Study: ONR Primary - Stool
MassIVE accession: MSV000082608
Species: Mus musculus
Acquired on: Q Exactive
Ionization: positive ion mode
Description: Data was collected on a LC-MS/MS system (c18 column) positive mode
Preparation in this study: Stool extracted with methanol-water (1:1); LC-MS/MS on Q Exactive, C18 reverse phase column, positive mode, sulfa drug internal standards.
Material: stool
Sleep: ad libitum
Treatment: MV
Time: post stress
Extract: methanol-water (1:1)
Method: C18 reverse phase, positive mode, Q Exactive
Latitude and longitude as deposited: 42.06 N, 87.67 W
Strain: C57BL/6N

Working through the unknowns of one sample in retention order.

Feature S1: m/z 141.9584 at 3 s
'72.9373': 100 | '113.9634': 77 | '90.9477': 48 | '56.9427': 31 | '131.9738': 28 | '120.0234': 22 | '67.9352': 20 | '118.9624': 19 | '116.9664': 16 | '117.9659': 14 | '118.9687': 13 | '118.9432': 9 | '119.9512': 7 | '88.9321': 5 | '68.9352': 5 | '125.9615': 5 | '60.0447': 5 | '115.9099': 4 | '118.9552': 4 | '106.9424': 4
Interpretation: Reads as inorganic or metal-containing ion.

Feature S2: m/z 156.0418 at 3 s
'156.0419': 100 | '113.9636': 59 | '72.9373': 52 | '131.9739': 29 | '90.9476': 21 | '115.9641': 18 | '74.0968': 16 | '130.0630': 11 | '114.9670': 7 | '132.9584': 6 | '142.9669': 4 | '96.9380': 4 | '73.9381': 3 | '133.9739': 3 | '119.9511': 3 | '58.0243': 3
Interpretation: Reads as inorganic or metal-containing ion. This scan alone may not settle the call.

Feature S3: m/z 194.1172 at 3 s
'194.1172': 100 C11H16NO2+ (precursor) | '135.0437': 59 C8H7O2+ | '58.0655': 18 C3H8N+ | '107.0488': 5 C7H7O+
Interpretation: [M]+ of C11H16NO2; a weak lead is (4-carboxyphenyl)methyl-trimethylazanium, C[N+](C)(C)Cc1ccc(C(=O)O)cc1 or something close to it.
Structure candidates for C11H16NO2 [M]+, most likely first: 0.35 (4-carboxyphenyl)methyl-trimethylazanium, C[N+](C)(C)Cc1ccc(C(=O)O)cc1; 0.06 (3-carboxyphenyl)methyl-trimethylazanium, C[N+](C)(C)Cc1cccc(C(=O)O)c1; 0.59 not listed

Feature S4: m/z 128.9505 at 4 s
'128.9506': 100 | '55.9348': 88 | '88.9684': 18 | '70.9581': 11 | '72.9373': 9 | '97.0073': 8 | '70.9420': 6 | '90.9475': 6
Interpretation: Reads as inorganic or metal-containing ion.

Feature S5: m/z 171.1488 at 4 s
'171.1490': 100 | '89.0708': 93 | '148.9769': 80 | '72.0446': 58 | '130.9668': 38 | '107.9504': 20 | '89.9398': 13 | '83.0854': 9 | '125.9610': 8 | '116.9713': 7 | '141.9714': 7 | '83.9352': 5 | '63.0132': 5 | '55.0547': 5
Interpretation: [M+H]+ of C9H18N2O; best candidate, uncertain: 3-Cyclohexyl-1,1-dimethylurea, CN(C)C(=O)NC1CCCCC1.

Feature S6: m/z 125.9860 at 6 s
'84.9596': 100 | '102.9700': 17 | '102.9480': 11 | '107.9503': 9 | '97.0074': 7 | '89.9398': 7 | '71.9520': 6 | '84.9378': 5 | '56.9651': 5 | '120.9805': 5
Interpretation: Reads as inorganic or metal-containing ion.

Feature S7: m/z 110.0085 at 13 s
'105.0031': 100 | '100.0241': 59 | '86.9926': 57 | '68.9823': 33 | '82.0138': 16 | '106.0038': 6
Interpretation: Reads as magnesium adduct ion (MgC3H4NO2+).

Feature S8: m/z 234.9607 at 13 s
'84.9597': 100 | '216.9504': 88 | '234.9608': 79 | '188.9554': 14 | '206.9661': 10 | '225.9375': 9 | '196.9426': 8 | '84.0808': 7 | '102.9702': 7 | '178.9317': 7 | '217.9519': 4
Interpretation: Reads as inorganic or metal-containing ion.

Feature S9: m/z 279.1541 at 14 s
'221.0182': 100 | '84.0807': 91 C5H10N+ | '104.1068': 71 C5H14NO+ | '128.0703': 69 C6H10NO2+ | '130.0860': 41 C6H12NO2+ | '225.1231': 36 C11H17N2O3+ | '86.0964': 21 C5H12N+ | '279.1545': 20 C11H23N2O6+ (precursor) | '81.0335': 17 C5H5O+ | '243.1330': 13 C11H19N2O4+ | '96.0442': 11 C5H6NO+ | '164.1066': 9 C10H14NO+ | '98.0598': 9 C5H8NO+ | '82.0652': 7 C5H8N+ | '147.1127': 7 C6H15N2O2+ | '261.1434': 6 C11H21N2O5+ | '180.1023': 6 C10H14NO2+ | '116.0703': 4 C5H10NO2+
Interpretation: Likely formula C11H22N2O6 ([M+H]+, ion C11H23N2O6+). Class: Carboxylic acids and derivatives.
Structure candidates for C11H22N2O6 [M+H]+, most likely first: 0.40 NC(CCCCNCC(=O)C(O)C(O)CO)C(=O)O; 0.23 NC(CCCCNCC1(O)OCC(O)C1O)C(=O)O; 0.37 not listed

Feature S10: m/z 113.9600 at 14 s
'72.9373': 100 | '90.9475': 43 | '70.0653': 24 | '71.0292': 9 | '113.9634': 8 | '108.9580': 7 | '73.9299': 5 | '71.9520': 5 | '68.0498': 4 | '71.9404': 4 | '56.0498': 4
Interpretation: Reads as inorganic or metal-containing ion.

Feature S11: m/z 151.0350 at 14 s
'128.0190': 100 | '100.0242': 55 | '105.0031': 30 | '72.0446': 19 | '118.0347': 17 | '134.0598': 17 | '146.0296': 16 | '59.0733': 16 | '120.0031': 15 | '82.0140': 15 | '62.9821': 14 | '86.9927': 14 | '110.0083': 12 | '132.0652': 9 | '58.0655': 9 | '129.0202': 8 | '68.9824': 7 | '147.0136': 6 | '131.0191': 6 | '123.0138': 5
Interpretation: Reads as magnesium adduct ion (MgC5H7N2O2+). This scan alone may not settle the call.

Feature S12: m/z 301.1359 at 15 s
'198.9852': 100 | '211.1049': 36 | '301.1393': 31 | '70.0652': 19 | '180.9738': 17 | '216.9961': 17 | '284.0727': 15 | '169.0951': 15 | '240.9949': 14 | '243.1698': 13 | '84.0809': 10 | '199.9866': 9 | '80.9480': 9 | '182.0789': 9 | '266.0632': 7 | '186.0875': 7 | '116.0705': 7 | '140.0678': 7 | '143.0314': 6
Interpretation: Ion formula C11H22N2NaO6+; adduct and structure open. This ion alone may not settle the call. Some main peaks are unassigned, so the spectrum may be mixed.

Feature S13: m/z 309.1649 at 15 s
'84.0807': 100 C5H10N+ | '225.1229': 63 C11H17N2O3+ | '128.0704': 53 C6H10NO2+ | '130.0860': 40 C6H12NO2+ | '273.1441': 27 C12H21N2O5+ | '70.0654': 23 C4H8N+ | '291.1554': 19 C12H23N2O6+ | '81.0335': 17 C5H5O+ | '158.9963': 17 | '102.0912': 14 C5H12NO+ | '170.0633': 14 | '213.1233': 14 C10H17N2O3+ | '96.0443': 14 C5H6NO+ | '110.0598': 13 C6H8NO+ | '292.1018': 13 | '177.0070': 12 | '290.1229': 11 | '178.0241': 11 | '188.0735': 11 | '226.0704': 11 | '147.1127': 10 C6H15N2O2+ | '225.0879': 9 | '86.0963': 7 C5H12N+ | '84.0445': 7 C4H6NO+ | '122.0711': 7 | '98.9751': 6 | '130.0494': 6 C5H8NO3+ | '97.0283': 6 C5H5O2+
Interpretation: [M+H]+ of C12H24N2O7, probably fructosyl-lysine, NC(CCCCNCC(=O)C(O)C(O)C(O)CO)C(=O)O. Class: Carboxylic acids and derivatives.
Structure candidates for C12H24N2O7 [M+H]+, most likely first: 0.76 fructosyl-lysine, NC(CCCCNCC(=O)C(O)C(O)C(O)CO)C(=O)O; 0.24 not listed

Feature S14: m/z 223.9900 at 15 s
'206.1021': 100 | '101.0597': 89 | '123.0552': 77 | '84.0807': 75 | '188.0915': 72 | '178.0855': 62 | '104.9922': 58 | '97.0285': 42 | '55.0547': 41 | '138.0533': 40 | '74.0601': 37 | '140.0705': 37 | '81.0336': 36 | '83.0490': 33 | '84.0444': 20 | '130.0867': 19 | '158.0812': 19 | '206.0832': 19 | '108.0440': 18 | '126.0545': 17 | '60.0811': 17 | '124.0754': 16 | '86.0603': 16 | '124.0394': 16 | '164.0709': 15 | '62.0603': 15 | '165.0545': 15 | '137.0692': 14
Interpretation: No confident formula. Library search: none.

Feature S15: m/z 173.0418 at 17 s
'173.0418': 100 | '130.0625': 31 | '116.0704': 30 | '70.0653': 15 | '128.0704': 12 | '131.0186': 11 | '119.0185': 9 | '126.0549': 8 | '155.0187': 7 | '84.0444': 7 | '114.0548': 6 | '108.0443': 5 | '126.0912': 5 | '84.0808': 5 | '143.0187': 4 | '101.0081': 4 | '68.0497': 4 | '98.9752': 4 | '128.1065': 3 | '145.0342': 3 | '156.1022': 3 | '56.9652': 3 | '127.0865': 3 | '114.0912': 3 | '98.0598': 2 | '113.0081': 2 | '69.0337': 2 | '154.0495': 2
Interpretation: Fragments with one fitting formula: 108.0443 C6H6NO+, 68.0497 C4H6N+. No confident formula. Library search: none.

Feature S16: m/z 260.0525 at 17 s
'260.0521': 100 C8H15KNO6+ (precursor) | '84.0808': 18 C5H10N+ | '242.1028': 7 | '70.0652': 7 C4H8N+ | '130.0860': 6 C6H12NO2+ | '158.0122': 6 | '128.0703': 6 C6H10NO2+ | '105.1099': 5 | '147.1121': 5 | '129.1016': 3 | '84.0443': 3 C4H6NO+ | '198.9740': 3 | '116.0704': 3 C5H10NO2+ | '224.0907': 2 | '199.1077': 2 | '130.0495': 2 C5H8NO3+ | '170.0419': 2 | '86.0964': 2 C5H12N+ | '81.0335': 2 C5H5O+ | '98.9750': 2 | '156.0650': 2 C7H10NO3+ | '97.0284': 2 C5H5O2+ | '144.1012': 2 | '155.0189': 2 | '243.0462': 1 | '173.0918': 1 | '73.0286': 1 C3H5O2+ | '100.0752': 1 C5H10NO+
Interpretation: Tentative composition C8H15KNO6+. This ion alone may not settle the call.

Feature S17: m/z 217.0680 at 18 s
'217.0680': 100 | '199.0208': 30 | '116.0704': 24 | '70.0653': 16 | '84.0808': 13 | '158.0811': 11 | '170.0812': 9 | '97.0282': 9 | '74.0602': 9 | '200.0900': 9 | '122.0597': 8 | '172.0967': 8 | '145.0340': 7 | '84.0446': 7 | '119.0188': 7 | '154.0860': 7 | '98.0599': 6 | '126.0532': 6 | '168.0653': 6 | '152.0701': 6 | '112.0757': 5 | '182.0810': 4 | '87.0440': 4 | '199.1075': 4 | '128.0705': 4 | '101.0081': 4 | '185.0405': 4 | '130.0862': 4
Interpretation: Fragments with one fitting formula: 112.0757 C6H10NO+, 98.0599 C5H8NO+, 87.0440 C4H7O2+, 84.0446 C4H6NO+, 74.0602 C3H8NO+, 70.0653 C4H8N+. Possible markers: 84.0446 (glutamate or glutamine fragment), 70.0653 (proline immonium). No confident formula. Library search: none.

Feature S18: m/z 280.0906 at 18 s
'262.1278': 100 | '221.0183': 68 C5H11NaO6P+ | '84.0808': 64 C5H10N+ | '104.1068': 46 C5H14NO+ | '130.0861': 44 C6H12NO2+ | '128.0704': 43 C6H10NO2+ | '196.0965': 30 | '244.1173': 25 | '280.0911': 25 C8H20NNaO6P+ (precursor) | '225.1228': 19 | '81.0335': 17 C5H5O+ | '112.0755': 14 C6H10NO+ | '97.0283': 13 C5H5O2+ | '180.0653': 11 | '86.0964': 10 C5H12N+ | '96.0443': 10 C5H6NO+ | '262.0923': 9 | '216.1226': 9 | '226.0709': 8 | '100.0754': 8 C5H10NO+ | '101.0596': 8 C5H9O2+ | '142.0862': 8 C7H12NO2+ | '118.0860': 7 C5H12NO2+ | '98.0599': 7 C5H8NO+ | '244.0810': 7 | '84.0443': 6 C4H6NO+ | '243.1329': 6 | '208.0965': 6
Interpretation: Tentative composition C8H20NNaO6P+.

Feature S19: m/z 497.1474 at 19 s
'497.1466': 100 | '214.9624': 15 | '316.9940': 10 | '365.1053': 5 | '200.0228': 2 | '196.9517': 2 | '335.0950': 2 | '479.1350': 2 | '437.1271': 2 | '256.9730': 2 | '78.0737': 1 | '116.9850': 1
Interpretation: Losses from the precursor: C2H4O2 to 437.1271, C5H8O4 to 365.1053, C6H10O5 to 335.0950. No confident formula. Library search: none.
